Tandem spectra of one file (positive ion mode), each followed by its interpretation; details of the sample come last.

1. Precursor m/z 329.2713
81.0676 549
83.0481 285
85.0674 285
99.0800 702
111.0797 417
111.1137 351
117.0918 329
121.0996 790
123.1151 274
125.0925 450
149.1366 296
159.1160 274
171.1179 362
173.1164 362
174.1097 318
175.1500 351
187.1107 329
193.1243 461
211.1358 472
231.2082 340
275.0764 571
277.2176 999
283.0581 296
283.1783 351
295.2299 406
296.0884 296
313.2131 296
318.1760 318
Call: Fragments with one fitting formula: 99.0800 C6H11O+. Elutes at 5.2 min.

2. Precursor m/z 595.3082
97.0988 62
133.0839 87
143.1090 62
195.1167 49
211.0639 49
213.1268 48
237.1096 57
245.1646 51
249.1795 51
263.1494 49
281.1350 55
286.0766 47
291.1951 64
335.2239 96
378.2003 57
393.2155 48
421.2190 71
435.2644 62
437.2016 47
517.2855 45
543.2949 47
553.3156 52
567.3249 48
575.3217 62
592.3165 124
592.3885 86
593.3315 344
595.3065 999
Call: Best ion formula, uncertain: C30H44N4NaO7+. Another ion of the same compound would help confirm this. Confidence 0.55. Elutes at 5.2 min.

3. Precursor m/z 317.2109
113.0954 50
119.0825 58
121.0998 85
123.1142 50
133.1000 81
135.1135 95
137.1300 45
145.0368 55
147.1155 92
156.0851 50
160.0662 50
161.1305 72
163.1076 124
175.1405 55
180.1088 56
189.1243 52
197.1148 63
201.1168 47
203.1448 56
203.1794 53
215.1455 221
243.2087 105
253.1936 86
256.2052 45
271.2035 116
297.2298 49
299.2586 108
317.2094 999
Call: Mass differences fit CH2O2 to 271.2035, CH2O2 + H2O to 253.1936, C2H2O3 to 243.2087. C20H29O3+; most likely C20H28O3 as [M+H]+. No structure assigned. Elutes at 5.3 min.

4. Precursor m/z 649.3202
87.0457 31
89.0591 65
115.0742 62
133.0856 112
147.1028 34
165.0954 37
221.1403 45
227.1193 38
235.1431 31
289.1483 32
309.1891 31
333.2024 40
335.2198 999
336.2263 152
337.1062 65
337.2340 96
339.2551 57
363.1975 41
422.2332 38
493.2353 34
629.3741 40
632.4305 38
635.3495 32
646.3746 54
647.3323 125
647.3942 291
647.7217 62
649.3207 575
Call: Fragments with one fitting formula: 133.0856 C6H13O3+, 89.0591 C4H9O2+. Elutes at 5.2 min.

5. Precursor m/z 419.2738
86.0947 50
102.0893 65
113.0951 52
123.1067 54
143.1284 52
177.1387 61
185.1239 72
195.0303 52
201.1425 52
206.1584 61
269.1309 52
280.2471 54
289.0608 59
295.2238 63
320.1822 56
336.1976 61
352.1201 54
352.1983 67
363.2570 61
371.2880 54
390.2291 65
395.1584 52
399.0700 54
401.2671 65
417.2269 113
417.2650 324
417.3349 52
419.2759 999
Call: Fragments with one fitting formula: 143.1284 C6H15N4+. Elutes at 5.3 min.

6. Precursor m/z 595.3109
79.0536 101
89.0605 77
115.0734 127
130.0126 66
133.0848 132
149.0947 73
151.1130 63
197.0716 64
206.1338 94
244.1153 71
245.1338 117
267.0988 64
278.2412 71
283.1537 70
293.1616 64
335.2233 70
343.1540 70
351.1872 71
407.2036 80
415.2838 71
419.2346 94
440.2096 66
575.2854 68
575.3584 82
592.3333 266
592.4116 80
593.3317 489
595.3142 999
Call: Fragments with one fitting formula: 79.0536 C6H7+. Elutes at 5.2 min.

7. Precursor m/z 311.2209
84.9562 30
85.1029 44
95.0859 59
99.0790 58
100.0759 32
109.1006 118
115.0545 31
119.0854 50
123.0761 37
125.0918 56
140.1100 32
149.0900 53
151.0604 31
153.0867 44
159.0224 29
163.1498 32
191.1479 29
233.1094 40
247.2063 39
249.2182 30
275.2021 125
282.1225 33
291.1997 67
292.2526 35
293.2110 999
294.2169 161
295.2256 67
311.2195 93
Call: C18H31O4+; most likely C18H30O4 as [M+H]+. No structure assigned. Confidence 0.83. Elutes at 5.3 min.

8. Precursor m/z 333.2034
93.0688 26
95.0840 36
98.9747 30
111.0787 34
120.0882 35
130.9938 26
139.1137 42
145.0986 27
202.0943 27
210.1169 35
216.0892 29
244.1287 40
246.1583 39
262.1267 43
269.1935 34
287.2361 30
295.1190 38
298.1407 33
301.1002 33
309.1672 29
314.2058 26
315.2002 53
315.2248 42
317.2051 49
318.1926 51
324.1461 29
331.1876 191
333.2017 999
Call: Ion formula C18H30NaO4+; adduct and structure open. Another ion of the same compound would help confirm this. Elutes at 5.3 min.

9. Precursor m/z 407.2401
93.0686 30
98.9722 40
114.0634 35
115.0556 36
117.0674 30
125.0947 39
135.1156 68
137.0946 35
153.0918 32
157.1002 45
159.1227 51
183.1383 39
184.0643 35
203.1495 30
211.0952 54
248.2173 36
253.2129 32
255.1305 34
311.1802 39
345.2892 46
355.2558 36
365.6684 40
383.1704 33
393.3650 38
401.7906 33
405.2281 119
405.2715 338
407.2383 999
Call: Fragments with one fitting formula: 159.1227 C6H15N4O+, 157.1002 C12H13+, 135.1156 C10H15+. Elutes at 5.1 min.

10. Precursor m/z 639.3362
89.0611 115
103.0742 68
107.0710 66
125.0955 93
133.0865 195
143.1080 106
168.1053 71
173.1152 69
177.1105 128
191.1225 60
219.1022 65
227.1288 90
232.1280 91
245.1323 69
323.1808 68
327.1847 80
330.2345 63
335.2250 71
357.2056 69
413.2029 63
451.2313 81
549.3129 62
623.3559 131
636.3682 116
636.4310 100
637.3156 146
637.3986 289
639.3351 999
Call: Best ion formula, uncertain: C31H52NaO12+. This scan alone may not settle the call. Elutes at 5.2 min.

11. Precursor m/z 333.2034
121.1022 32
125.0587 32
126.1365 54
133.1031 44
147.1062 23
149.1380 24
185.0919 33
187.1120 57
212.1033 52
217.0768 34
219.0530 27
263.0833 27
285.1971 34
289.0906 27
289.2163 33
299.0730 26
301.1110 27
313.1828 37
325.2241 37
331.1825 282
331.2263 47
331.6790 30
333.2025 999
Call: Ion formula C18H30NaO4+; adduct and structure open. Another ion of the same compound would help confirm this. Elutes at 5.3 min.

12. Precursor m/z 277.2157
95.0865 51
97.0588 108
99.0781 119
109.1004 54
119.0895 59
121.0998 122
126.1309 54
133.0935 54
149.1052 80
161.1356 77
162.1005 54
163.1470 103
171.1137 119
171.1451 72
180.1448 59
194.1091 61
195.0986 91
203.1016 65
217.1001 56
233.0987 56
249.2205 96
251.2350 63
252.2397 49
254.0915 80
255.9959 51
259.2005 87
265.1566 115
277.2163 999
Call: Mass differences fit CO to 249.2205. Ion formula C18H29O2+; adduct and structure open. Elutes at 5.2 min.

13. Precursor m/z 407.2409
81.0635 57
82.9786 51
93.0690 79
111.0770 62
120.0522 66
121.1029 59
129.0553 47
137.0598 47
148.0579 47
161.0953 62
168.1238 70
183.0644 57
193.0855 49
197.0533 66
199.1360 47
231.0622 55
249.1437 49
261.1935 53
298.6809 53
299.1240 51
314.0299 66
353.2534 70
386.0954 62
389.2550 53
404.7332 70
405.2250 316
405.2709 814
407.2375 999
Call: Fragments with one fitting formula: 168.1238 C7H14N5+, 137.0598 C8H9O2+, 93.0690 C7H9+. Elutes at 5.1 min.

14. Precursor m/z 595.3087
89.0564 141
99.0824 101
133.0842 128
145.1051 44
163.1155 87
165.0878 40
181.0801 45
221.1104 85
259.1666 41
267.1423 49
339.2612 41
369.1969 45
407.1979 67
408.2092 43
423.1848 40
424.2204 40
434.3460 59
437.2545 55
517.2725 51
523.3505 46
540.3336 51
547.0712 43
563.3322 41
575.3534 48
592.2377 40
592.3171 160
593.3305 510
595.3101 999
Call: Best ion formula, uncertain: C30H44N4NaO7+. Another ion of the same compound would help confirm this. Elutes at 5.2 min.

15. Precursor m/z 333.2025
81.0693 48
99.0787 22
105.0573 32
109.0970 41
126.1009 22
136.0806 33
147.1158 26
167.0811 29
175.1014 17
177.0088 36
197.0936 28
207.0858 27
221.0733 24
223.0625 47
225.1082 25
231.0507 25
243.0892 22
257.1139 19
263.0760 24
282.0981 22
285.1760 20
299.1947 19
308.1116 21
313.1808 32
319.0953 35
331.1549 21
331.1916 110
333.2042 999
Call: Fragments with one fitting formula: 147.1158 C11H15+, 81.0693 C6H9+. Elutes at 5.3 min.
